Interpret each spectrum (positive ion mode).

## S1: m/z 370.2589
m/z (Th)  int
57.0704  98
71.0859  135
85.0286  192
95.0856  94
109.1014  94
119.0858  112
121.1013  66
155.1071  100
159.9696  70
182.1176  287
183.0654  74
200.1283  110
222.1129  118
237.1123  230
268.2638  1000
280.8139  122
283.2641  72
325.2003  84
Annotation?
Tentative composition C20H36NO5+. Confidence 0.82. Retention time: 272 s.
Peaks: 57.0704 C4H9+; 71.0859 C5H11+; 85.0286 C4H5O2+; 95.0856 C7H11+; 109.1014 C8H13+; 119.0858 C9H11+; 121.1013 C9H13+; 155.1071 C9H15O2+; 182.1176 C10H16NO2+; 183.0654 C9H11O4+; 200.1283 C10H18NO3+; 268.2638 C17H34NO+; 283.2641 C18H35O2+; 325.2003 C18H29O5+

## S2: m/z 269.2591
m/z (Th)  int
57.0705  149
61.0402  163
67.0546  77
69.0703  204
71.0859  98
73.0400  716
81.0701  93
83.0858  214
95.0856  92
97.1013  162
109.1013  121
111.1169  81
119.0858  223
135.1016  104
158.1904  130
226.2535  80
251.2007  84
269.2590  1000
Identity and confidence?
Ion C16H33N2O+, likely [M+H]+ of C16H32N2O; structure open. Confidence 0.76. Retention time: 269 s.
Peaks: 57.0705 C4H9+; 67.0546 C5H7+; 69.0703 C5H9+; 71.0859 C5H11+; 73.0400 C2H5N2O+; 81.0701 C6H9+; 83.0858 C6H11+; 95.0856 C7H11+; 97.1013 C7H13+; 109.1013 C8H13+; 111.1169 C8H15+; 119.0858 C9H11+; 158.1904 C10H24N+; 226.2535 C15H32N+; 269.2590 precursor

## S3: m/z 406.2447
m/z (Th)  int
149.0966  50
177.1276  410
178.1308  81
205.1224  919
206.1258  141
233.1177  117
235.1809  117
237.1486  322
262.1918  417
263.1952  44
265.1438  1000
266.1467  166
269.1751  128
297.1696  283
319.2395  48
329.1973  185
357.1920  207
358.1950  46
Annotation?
Ion C19H36NO8+, likely [M+NH4]+ of C19H32O8; structure open. Retention time: 273 s.

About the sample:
Sample origin: Mus musculus
Acquired on: Q Exactive
Preparation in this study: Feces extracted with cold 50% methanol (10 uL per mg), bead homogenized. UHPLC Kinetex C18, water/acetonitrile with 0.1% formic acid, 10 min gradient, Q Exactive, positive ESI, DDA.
Method: C18 positive mode DDA Q Exactive
Data set: Maternal Infant Mouse Antibiotics
